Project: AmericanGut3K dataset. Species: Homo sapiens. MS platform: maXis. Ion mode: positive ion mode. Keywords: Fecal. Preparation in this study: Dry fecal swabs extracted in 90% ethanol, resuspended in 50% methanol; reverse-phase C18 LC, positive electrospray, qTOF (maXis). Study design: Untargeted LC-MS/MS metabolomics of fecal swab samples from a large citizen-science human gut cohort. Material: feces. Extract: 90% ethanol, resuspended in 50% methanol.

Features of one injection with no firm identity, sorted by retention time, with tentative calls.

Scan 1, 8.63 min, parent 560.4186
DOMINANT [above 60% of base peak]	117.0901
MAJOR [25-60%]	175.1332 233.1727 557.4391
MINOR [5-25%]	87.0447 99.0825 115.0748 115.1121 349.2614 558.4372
Small ions: 115.1121 C7H15O+, 87.0447 C4H7O2+.

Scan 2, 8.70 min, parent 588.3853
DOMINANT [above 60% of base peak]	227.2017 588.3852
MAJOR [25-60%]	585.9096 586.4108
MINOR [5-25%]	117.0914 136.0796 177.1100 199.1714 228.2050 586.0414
Small ions: 117.0914 C6H13O2+.

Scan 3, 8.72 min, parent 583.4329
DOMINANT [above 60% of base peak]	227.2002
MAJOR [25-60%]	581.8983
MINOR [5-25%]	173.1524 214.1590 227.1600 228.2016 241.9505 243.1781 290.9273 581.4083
[M+K]+ of C32H64O6; a weak lead is 2-[2-[2-(2-dodecoxyethoxy)ethoxy]ethoxy]ethyl dodecanoate, CCCCCCCCCCCCOCCOCCOCCOCCOC(=O)CCCCCCCCCCC or something close to it. This scan alone may not settle the call. Estimated probability 0.69.
Ranked candidates for C32H64O6 [M+K]+: 0.69 2-[2-[2-(2-dodecoxyethoxy)ethoxy]ethoxy]ethyl dodecanoate, CCCCCCCCCCCCOCCOCCOCCOCCOC(=O)CCCCCCCCCCC | 0.31 not listed
Peak formulas, by exact mass: 227.2002: C14H27O2+ | 173.1524: C10H21O2+

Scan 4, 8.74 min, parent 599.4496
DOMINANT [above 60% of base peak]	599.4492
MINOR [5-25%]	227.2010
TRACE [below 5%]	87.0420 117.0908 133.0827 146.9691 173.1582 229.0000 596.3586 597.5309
Ion formula probably C34H63O8+. This scan alone may not settle the call.

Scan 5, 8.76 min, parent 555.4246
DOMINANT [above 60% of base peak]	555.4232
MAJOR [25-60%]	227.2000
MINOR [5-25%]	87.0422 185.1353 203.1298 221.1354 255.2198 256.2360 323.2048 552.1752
Ion formula probably C30H60NaO7+. This scan alone may not settle the call.

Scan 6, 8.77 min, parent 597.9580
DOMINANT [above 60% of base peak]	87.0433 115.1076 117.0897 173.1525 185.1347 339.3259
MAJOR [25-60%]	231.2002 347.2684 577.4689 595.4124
Small ions: 87.0433 C4H7O2+.

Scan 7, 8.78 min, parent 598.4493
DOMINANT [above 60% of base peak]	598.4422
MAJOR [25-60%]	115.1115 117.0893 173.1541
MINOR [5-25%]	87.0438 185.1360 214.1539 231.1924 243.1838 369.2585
Ion formula probably C30H64NO10+. This scan alone may not settle the call.

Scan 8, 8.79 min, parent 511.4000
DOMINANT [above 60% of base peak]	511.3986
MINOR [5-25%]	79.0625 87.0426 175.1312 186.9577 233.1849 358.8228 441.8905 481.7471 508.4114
Ion formula probably C28H56NaO6+. This scan alone may not settle the call.

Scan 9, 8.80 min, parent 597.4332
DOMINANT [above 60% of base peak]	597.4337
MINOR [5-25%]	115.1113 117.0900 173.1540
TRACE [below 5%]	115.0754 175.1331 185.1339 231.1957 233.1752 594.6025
Ion formula probably C32H62NaO8+. Another ion of the same compound would help confirm this. Estimated probability 0.67.
Peak formulas, by exact mass: 597.4337: precursor | 233.1752: C12H25O4+ | 231.1957: C13H27O3+ | 175.1331: C9H19O3+ | 173.1540: C10H21O2+ | 117.0900: C6H13O2+ | 115.1113: C7H15O+ | 115.0754: C6H11O2+

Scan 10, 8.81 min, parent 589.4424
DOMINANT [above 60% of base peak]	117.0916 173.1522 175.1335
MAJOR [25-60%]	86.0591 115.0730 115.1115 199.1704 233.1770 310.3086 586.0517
Ion formula probably C36H61O6+. This scan alone may not settle the call.

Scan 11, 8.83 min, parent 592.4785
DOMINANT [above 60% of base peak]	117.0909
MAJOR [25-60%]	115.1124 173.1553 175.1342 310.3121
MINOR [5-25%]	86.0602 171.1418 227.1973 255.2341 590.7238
Ion formula probably C32H66NO8+. This scan alone may not settle the call. Estimated probability 0.77.
Peak formulas, by exact mass: 175.1342: C12H17N+• | 117.0909: C6H13O2+ | 115.1124: C7H15O+

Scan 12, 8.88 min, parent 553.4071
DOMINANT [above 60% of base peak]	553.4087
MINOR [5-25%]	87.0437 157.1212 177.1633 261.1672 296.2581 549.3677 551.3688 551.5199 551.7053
Ion formula probably C30H58NaO7+. Another ion of the same compound would help confirm this.

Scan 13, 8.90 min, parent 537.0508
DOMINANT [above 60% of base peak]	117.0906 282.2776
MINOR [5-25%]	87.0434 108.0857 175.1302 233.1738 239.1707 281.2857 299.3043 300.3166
Small ions: 87.0434 C4H7O2+.

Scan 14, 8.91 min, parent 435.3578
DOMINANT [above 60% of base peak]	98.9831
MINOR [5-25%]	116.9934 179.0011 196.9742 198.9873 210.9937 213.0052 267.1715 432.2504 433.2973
[M+H]+ of C24H51O4P; a weak lead is Tris(2-ethylhexyl)phosphate, CCCCC(CC)COP(=O)(OCC(CC)CCCC)OCC(CC)CCCC or something close to it. Estimated probability 0.52.
Ranked candidates for C24H51O4P [M+H]+: 0.34 Tris(2-ethylhexyl)phosphate, CCCCC(CC)COP(=O)(OCC(CC)CCCC)OCC(CC)CCCC | 0.66 not listed
Peak formulas, by exact mass: 267.1715: C12H28O4P+ loss of C12H24 | 98.9831: H4O4P+

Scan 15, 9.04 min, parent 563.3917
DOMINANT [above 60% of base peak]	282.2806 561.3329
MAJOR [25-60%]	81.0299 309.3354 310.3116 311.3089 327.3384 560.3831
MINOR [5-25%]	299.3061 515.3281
Ion formula probably C33H55O7+. This scan alone may not settle the call. Much of the strong signal is not assigned to this ion.

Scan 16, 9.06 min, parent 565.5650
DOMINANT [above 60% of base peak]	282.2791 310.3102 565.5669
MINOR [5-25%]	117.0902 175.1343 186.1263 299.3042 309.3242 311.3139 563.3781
Ion formula probably C36H73N2O2+. Estimated probability 0.58.
Ranked candidates for C36H72N2O2 [M+H]+: 0.29 N-[2-(hexadecanoylamino)ethyl]octadecanamide, CCCCCCCCCCCCCCCCCC(=O)NCCNC(=O)CCCCCCCCCCCCCCC | 0.05 N-[4-(hexadecanoylamino)butyl]hexadecanamide, CCCCCCCCCCCCCCCC(=O)NCCCCNC(=O)CCCCCCCCCCCCCCC | 0.66 not listed
Peak formulas, by exact mass: 565.5669: precursor | 310.3102: C20H40NO+ | 309.3242: C20H41N2+ | 299.3042: C18H39N2O+ | 282.2791: C18H36NO+ | 175.1343: C12H17N+• | 117.0902: C6H13O2+

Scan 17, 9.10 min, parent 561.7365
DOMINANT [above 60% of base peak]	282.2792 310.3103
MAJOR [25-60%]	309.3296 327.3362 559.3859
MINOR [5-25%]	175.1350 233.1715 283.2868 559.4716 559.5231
Not annotated.

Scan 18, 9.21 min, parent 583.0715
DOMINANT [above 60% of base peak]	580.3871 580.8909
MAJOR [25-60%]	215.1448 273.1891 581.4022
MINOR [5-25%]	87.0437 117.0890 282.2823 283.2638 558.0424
Small ions: 87.0437 C4H7O2+.

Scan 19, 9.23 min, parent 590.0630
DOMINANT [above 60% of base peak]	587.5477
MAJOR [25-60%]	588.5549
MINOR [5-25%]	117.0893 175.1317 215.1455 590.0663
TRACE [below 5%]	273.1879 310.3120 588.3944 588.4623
Likely inorganic or metal-containing ion. Estimated probability 0.80.

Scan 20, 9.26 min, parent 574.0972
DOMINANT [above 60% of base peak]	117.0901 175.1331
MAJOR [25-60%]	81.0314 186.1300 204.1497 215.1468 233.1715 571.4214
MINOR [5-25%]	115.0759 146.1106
Small ions: 115.0759 C6H11O2+.

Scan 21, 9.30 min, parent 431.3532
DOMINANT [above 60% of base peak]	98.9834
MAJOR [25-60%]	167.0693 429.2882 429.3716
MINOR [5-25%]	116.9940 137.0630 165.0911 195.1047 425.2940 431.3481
Ion formula probably C28H47O3+. This scan alone may not settle the call. Much of the strong signal is not assigned to this ion.

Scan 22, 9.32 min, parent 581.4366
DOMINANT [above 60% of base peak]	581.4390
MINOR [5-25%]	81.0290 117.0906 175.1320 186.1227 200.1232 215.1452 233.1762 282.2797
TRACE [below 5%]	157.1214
Ion formula probably C32H62NaO7+. This scan alone may not settle the call.

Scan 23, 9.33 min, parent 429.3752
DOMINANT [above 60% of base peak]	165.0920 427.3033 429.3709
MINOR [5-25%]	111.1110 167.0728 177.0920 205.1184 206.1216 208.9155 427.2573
Ion formula C29H49O2+; adduct and structure open. This scan alone may not settle the call.

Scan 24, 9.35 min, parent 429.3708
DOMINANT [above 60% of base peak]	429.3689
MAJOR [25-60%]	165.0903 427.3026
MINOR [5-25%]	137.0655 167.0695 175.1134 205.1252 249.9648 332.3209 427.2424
Ion formula C29H49O2+; adduct and structure open. This scan alone may not settle the call.

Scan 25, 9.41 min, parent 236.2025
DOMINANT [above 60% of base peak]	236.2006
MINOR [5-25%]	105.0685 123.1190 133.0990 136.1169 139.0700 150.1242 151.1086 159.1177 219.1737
Ion formula C15H26NO+; adduct and structure open. This scan alone may not settle the call.

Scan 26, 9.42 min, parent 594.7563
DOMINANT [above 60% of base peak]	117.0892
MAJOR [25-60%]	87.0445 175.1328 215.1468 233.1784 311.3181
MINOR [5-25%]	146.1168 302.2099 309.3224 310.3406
Small ions: 87.0445 C4H7O2+.

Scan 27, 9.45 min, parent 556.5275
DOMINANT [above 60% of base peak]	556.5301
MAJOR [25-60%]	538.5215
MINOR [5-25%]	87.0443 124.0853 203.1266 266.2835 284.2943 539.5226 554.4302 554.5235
A weak lead: Cer 34:0;O3, C34H69NO4, [M+H]+. Estimated probability 0.58.
Peak formulas, by exact mass: 556.5301: precursor | 538.5215: C34H68NO3+ loss of H2O | 284.2943: C18H38NO+ | 266.2835: C18H36N+ | 203.1266: C10H19O4+ | 87.0443: C4H7O2+

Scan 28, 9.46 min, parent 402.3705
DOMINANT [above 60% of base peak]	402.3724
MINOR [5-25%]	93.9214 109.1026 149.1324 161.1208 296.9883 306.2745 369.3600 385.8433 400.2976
Ion formula probably C27H48NO+. This scan alone may not settle the call.

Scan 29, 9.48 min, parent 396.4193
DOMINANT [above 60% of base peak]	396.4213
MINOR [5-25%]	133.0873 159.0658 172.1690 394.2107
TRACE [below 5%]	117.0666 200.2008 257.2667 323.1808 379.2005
Ion formula probably C26H54NO+.

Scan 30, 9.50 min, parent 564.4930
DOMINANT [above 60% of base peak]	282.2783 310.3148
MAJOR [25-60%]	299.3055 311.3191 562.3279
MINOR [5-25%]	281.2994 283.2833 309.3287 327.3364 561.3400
Ion formula probably C33H67NNaO4+. Another ion of the same compound would help confirm this. Much of the strong signal is not assigned to this ion.
